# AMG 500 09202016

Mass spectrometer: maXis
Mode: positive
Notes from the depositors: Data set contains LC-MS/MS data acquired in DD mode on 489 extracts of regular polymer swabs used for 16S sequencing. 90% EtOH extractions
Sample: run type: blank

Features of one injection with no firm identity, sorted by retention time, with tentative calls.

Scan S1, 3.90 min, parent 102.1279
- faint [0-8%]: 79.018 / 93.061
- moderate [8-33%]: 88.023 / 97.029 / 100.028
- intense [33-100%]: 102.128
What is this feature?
Best ion formula, uncertain: C6H16N+.

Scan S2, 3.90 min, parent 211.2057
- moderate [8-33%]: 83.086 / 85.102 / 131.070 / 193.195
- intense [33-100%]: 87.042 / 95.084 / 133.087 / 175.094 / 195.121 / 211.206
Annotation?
Best ion formula, uncertain: C14H27O+. Some main peaks are unassigned, so the spectrum may be mixed.

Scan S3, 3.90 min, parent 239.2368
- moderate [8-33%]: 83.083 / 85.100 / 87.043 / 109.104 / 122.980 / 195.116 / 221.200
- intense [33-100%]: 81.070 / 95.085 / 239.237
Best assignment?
Composition C16H31O+; not identified further. Some main peaks are unassigned, so the spectrum may be mixed.

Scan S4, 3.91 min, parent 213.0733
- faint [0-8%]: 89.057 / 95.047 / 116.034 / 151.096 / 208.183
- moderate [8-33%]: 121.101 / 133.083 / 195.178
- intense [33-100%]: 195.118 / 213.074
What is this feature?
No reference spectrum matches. No confident formula.

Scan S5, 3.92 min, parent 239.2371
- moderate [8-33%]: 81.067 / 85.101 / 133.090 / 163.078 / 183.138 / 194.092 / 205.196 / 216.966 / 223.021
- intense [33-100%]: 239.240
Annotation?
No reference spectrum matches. No confident formula. Small ions: 85.101 C6H13+.

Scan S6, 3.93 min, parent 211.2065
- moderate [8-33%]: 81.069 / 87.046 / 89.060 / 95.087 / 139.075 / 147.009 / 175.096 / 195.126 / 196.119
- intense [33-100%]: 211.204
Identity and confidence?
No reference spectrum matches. No confident formula.

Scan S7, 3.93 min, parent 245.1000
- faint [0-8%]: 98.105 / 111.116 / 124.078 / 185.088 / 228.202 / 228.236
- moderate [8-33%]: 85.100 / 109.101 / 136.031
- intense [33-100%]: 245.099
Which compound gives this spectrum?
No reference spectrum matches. No confident formula. Small ions: 111.116 C8H15+, 109.101 C8H13+.

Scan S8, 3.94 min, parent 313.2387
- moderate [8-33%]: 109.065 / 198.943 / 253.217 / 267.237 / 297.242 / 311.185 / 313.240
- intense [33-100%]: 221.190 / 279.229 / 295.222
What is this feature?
Composition C18H33O4+; not identified further. A better scan would help confirm this.

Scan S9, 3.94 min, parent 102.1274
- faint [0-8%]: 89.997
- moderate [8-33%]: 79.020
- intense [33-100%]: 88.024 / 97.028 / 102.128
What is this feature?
Best ion formula, uncertain: C6H16N+. A better scan would help confirm this. Some main peaks are unassigned, so the spectrum may be mixed.

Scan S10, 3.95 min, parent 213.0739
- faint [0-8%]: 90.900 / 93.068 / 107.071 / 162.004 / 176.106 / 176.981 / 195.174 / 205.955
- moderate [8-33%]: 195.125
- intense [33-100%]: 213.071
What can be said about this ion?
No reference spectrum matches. No confident formula. Small ions: 107.071 C4H11O3+.

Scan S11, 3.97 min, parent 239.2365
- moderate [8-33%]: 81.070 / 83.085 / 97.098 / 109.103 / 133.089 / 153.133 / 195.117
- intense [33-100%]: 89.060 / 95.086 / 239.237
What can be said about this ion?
Best ion formula, uncertain: C16H31O+.

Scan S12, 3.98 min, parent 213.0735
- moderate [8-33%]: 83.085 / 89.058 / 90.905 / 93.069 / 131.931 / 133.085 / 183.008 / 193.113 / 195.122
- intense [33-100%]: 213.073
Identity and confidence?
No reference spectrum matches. No confident formula. Small ions: 93.069 C7H9+, 83.085 C6H11+.

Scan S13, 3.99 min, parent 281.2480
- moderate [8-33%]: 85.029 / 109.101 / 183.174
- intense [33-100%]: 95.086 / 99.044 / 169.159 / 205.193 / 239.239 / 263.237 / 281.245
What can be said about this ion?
Composition C18H33O2+; not identified further.

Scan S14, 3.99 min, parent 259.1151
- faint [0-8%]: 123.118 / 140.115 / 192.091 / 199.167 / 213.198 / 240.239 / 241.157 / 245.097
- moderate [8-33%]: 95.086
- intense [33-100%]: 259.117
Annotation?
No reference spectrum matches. No confident formula. Small ions: 95.086 C7H11+.

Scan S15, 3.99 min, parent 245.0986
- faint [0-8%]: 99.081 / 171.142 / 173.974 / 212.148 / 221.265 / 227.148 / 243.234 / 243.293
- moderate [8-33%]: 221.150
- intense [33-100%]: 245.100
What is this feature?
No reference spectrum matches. No confident formula. Small ions: 99.081 C6H11O+.

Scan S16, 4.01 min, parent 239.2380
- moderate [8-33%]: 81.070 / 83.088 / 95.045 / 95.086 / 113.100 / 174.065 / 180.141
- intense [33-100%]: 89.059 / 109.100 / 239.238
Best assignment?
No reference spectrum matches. No confident formula. Small ions: 95.086 C7H11+, 81.070 C6H9+.

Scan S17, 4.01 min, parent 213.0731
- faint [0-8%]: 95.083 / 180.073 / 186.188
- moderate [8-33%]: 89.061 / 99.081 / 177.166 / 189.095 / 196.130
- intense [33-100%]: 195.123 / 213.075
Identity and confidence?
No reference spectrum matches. No confident formula. Small ions: 99.081 C6H11O+.

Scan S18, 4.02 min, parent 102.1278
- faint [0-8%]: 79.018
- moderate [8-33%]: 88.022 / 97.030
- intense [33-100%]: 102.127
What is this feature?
Best ion formula, uncertain: C6H16N+. A better scan would help confirm this.

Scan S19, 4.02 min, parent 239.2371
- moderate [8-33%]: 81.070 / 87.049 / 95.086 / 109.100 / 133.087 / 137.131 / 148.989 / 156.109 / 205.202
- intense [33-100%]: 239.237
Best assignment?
Composition C16H31O+; not identified further.

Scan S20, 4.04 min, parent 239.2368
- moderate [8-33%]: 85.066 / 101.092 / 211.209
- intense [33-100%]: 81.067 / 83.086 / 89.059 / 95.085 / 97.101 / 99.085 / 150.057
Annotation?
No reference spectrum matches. No confident formula. Small ions: 97.101 C7H13+, 95.085 C7H11+, 83.086 C6H11+.

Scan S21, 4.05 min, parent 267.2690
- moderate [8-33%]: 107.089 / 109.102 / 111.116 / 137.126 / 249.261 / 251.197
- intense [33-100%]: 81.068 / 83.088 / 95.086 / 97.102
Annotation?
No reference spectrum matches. No confident formula. Small ions: 111.116 C8H15+, 109.102 C8H13+, 97.102 C7H13+, 95.086 C7H11+.

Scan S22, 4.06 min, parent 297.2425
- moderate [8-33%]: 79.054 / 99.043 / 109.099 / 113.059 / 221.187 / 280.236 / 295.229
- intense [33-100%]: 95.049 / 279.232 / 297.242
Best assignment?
C18H33O3+; most likely C18H32O3 as [M+H]+. No structure assigned.
Fragment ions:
297.242 precursor
279.232 C18H31O2+
113.059 C6H9O2+
99.043 C5H7O2+
95.049 C6H7O+
79.054 C6H7+

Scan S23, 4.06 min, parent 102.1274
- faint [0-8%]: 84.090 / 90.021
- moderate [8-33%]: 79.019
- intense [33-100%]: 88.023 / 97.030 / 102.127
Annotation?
Best ion formula, uncertain: C6H16N+. A better scan would help confirm this.

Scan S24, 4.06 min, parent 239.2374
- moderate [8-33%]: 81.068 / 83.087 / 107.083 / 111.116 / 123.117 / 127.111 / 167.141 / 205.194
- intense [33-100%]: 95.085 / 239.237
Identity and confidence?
C16H31O+; most likely C16H30O as [M+H]+. No structure assigned.

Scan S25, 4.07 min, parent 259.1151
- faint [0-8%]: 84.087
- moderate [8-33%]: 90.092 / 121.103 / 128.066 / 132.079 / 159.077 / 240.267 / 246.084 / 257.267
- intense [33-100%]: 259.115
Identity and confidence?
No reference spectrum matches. No confident formula.

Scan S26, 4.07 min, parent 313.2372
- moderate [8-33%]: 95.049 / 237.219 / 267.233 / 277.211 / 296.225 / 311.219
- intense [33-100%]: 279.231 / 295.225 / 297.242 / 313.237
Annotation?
Composition C18H33O4+; not identified further.

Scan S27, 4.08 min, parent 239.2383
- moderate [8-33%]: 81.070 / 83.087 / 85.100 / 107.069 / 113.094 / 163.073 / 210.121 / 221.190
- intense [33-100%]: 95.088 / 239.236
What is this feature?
Composition C16H31O+; not identified further. A better scan would help confirm this. Some main peaks are unassigned, so the spectrum may be mixed.

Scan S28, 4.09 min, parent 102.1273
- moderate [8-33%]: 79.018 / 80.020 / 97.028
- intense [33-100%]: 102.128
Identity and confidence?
Best ion formula, uncertain: C6H16N+. A better scan would help confirm this.

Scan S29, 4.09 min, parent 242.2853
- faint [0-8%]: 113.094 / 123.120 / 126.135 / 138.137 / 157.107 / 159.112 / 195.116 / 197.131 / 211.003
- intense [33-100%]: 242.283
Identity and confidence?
Best ion formula, uncertain: C16H36N+. A better scan would help confirm this.

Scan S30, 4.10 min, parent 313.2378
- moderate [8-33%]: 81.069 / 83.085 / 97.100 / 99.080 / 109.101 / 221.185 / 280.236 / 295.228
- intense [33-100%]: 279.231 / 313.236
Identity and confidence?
C18H33O4+; most likely C18H32O4 as [M+H]+. No structure assigned.
